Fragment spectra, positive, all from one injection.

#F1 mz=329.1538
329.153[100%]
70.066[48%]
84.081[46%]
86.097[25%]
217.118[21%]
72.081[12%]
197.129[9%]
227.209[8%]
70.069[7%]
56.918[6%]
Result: By mass alone: 86.097 C5H12N+, 84.081 C5H10N+, 72.081 C4H10N+, 70.066 C4H8N+. Often a marker: 86.097 (leucine or isoleucine immonium), 84.081 (lysine or pipecolate immonium), 70.066 (proline immonium); isomers are possible. Tentative formulas, best first: C11H25N2O9+ (score 0.13, explains 79%). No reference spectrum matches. Observed at 0.9 min.

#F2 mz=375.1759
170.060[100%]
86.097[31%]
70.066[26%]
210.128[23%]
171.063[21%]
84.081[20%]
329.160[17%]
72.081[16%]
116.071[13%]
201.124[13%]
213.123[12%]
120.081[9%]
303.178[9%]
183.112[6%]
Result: Neutral losses: C6H10O5 to 213.123. By mass alone: 116.071 C5H10NO2+, 86.097 C5H12N+, 84.081 C5H10N+, 72.081 C4H10N+, 70.066 C4H8N+. Often a marker: 86.097 (leucine or isoleucine immonium), 84.081 (lysine or pipecolate immonium), 70.066 (proline immonium); isomers are possible. Tentative formulas, best first: C16H27N2O8+ (score 0.60, explains 80%). Top candidate: [M+H]+ of C16H26N2O8. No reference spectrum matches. Observed at 3.3 min.

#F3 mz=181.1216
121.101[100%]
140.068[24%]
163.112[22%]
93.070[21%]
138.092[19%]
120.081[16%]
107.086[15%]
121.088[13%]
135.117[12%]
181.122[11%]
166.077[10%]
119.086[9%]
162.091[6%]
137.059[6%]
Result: Neutral losses: H2O to 163.112, CH2O2 to 135.117, C2H4O2 to 121.101. By mass alone: 121.101 C9H13+, 107.086 C8H11+, 93.070 C7H9+. Tentative formulas, best first: C11H17O2+ (score 0.86, explains 55%). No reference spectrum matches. Observed at 4.6 min.

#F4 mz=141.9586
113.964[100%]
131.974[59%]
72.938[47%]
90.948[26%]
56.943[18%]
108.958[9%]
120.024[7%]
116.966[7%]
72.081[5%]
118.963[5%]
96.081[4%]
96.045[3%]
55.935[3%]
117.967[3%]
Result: Likely inorganic or metal-containing ion. Observed at 0.8 min.

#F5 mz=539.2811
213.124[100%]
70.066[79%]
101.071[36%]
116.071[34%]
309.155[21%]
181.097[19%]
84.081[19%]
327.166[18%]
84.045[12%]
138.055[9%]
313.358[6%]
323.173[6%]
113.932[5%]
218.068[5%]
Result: By mass alone: 116.071 C5H10NO2+, 101.071 C4H9N2O+, 84.081 C5H10N+, 84.045 C4H6NO+, 70.066 C4H8N+. Often a marker: 84.081 (lysine or pipecolate immonium), 70.066 (proline immonium); isomers are possible. Tentative formulas, best first: C23H43N2O12+ (score 0.36, explains 90%). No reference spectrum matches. Observed at 0.5 min.

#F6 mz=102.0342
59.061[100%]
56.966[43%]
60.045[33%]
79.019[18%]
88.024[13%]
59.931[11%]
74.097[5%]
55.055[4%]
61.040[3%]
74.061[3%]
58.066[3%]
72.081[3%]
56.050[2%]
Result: No confident formula. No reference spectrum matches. Observed at 8.1 min.

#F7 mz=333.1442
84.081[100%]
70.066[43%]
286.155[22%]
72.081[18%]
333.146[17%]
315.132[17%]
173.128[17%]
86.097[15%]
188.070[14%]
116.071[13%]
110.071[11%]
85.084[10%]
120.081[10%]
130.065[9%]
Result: By mass alone: 116.071 C5H10NO2+, 86.097 C5H12N+, 84.081 C5H10N+, 72.081 C4H10N+, 70.066 C4H8N+. Often a marker: 86.097 (leucine or isoleucine immonium), 84.081 (lysine or pipecolate immonium), 70.066 (proline immonium); isomers are possible. Tentative formulas, best first: C17H21N2O5+ (score 0.86, explains 77%); C14H23N4NaO2P+ (score 0.09, explains 90%). Top candidate: [M+H]+ of C17H20N2O5. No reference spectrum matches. Observed at 2.1 min.

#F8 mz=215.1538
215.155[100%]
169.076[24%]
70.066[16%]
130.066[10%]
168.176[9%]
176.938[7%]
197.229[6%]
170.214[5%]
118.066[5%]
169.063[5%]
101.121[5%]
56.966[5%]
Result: By mass alone: 130.066 C9H8N+, 118.066 C8H8N+, 70.066 C4H8N+. Often a marker: 130.066 (indole methylene), 70.066 (proline immonium); isomers are possible. No confident formula. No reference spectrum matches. Observed at 3.6 min.

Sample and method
Species: Rattus norvegicus
Acquired on: Q Exactive
Latitude and longitude as deposited: 42.06 N, 87.67 W
Extract: methanol-water methanol-water (1:1)
Time: time point 1
Treatment: control diet
Material: feces
Strain: Sprague Dawley
Method: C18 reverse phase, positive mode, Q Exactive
Project: ONR Primary - Stool and Plasma
Keywords: ONR, GNPS, Metabolomics, Rat, Feces, Blood
MassIVE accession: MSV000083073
